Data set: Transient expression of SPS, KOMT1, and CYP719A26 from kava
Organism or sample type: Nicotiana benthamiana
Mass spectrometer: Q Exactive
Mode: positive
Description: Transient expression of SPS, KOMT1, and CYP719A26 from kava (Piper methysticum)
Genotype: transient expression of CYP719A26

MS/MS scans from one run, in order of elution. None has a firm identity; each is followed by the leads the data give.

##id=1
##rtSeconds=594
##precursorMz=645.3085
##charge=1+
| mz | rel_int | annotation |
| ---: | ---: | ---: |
| 89.0597 | 4 | C4H9O2+ |
| 167.0308 | 8 | C6H8NaO4+ |
| 297.1302 | 21 | C13H22NaO6+ |
| 315.1409 | 100 | C13H24NaO7+ |
| 329.1562 | 23 | C14H26NaO7+ |
| 353.1552 | 6 |  |
| 357.1521 | 13 | C15H26NaO8+ |
| 371.1671 | 66 | C16H28NaO8+ |
| 645.3083 | 64 | C29H50NaO14+ precursor |
Assignment: Tentatively CCC(C)CCCC(=O)OC1C(OC2(CO)OC(COC(C)=O)C(O)C2O)OC(CO)C(O)C1OC(=O)CCCC(C)C or a related isomer (C29H50O14, [M+Na]+). Likely class: Saccharolipids. Estimated probability 0.52.
Chance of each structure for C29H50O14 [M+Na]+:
CCC(C)CCCC(=O)OC1C(OC2(CO)OC(COC(C)=O)C(O)C2O)OC(CO)C(O)C1OC(=O)CCCC(C)C 0.17
other 0.83

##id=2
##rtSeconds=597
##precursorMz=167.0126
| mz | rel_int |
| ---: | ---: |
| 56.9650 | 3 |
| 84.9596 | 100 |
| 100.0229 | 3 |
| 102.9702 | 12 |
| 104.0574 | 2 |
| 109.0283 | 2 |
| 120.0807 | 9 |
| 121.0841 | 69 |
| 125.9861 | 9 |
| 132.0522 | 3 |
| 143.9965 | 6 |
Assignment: Reads as inorganic or metal-containing ion. This scan alone may not settle the call. Estimated probability 0.78.

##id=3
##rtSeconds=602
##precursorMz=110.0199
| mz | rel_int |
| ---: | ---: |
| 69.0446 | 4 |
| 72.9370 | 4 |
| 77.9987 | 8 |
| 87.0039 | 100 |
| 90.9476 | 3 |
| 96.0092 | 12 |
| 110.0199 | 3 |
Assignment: Probably not a sample metabolite as such: magnesium adduct ion, MgC2H4N3O+. Estimated probability 0.92.

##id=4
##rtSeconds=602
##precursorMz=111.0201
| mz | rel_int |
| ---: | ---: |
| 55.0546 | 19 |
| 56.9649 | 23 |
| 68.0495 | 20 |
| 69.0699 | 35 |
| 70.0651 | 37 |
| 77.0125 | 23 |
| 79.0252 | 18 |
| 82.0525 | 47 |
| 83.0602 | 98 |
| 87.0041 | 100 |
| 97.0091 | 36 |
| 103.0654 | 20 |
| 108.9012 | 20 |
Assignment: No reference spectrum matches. No formula scored well.

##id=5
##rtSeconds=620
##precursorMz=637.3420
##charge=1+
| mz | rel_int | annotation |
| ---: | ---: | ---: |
| 57.0701 | 5 | C4H9+ |
| 67.0543 | 9 | C5H7+ |
| 83.0854 | 4 |  |
| 97.0284 | 17 | C5H5O2+ |
| 109.0284 | 11 | C6H5O2+ |
| 109.1011 | 100 | C8H13+ |
| 127.0388 | 10 | C6H7O3+ |
| 127.1116 | 14 | C8H15O+ |
| 145.0493 | 3 |  |
| 223.1328 | 8 | C13H19O3+ |
| 271.1528 | 3 |  |
Assignment: Tentatively CCC(C)CCCC(=O)OC1C(OC2(CO)OC(COC(C)=O)C(O)C2O)OC(CO)C(O)C1OC(=O)CCCC(C)CC or a related isomer (C30H52O14, [M+H]+). Likely class: Saccharolipids. Estimated probability 0.52.

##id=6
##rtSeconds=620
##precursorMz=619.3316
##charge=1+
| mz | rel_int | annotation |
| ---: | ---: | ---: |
| 57.0701 | 2 |  |
| 67.0542 | 10 | C5H7+ |
| 69.0335 | 5 | C4H5O+ |
| 81.0334 | 10 | C5H5O+ |
| 83.0853 | 4 | C6H11+ |
| 85.0282 | 4 |  |
| 97.0283 | 14 | C5H5O2+ |
| 99.0439 | 5 | C5H7O2+ |
| 109.0282 | 52 | C6H5O2+ |
| 109.1010 | 100 | C8H13+ |
| 127.0388 | 34 | C6H7O3+ |
| 127.1116 | 6 | C8H15O+ |
| 139.0385 | 3 |  |
| 145.0489 | 2 |  |
| 187.0597 | 7 | C8H11O5+ |
| 271.1534 | 8 | C14H23O5+ |
Assignment: Tentatively CCC(C)CCCC(=O)OC1C(OC2(CO)OC(COC(C)=O)C(O)C2O)OC(CO)C(O)C1OC(=O)CCCC(C)CC or a related isomer (C30H52O14, [M+H-H2O]+). Likely class: Saccharolipids. Estimated probability 0.52.

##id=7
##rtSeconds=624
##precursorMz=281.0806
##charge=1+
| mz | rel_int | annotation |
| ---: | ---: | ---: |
| 59.9904 | 7 | CH2NS+ |
| 72.0807 | 5 | C4H10N+ from *N(CC)CC |
| 88.0214 | 45 | C3H6NS+ |
| 100.0755 | 3 |  |
| 116.0527 | 100 | C5H10NS+ from *C(=S)N(CC)CC |
| 135.0804 | 3 |  |
| 148.0247 | 29 | C5H10NS2+ from *SC(=S)N(CC)CC |
Assignment: Likely S-(diethylcarbamothioylsulfanyl) N,N-diethylcarbamothioate, CCN(CC)C(=O)SSC(=S)N(CC)CC (C10H20N2OS3, [M+H]+). Estimated probability 0.73.
Chance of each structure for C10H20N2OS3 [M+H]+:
S-(diethylcarbamothioylsulfanyl) N,N-diethylcarbamothioate, CCN(CC)C(=O)SSC(=S)N(CC)CC 0.73
other 0.27

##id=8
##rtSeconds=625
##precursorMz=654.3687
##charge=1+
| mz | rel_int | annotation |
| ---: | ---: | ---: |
| 67.0542 | 5 | C5H7+ |
| 83.0854 | 2 |  |
| 97.0283 | 18 | C5H5O2+ |
| 99.0438 | 2 |  |
| 109.0283 | 12 | C6H5O2+ |
| 109.1010 | 100 | C8H13+ |
| 127.0388 | 11 | C6H7O3+ |
| 127.1115 | 20 | C8H15O+ |
| 223.1325 | 15 | C13H19O3+ |
| 271.1534 | 3 |  |
| 289.1638 | 3 |  |
Assignment: Tentatively CCC(C)CCCC(=O)OC1C(OC2(CO)OC(COC(C)=O)C(O)C2O)OC(CO)C(O)C1OC(=O)CCCC(C)CC or a related isomer (C30H52O14, [M+NH4]+). Likely class: Saccharolipids. Estimated probability 0.52.
Chance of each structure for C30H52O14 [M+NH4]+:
CCC(C)CCCC(=O)OC1C(OC2(CO)OC(COC(C)=O)C(O)C2O)OC(CO)C(O)C1OC(=O)CCCC(C)CC 0.13
other 0.87
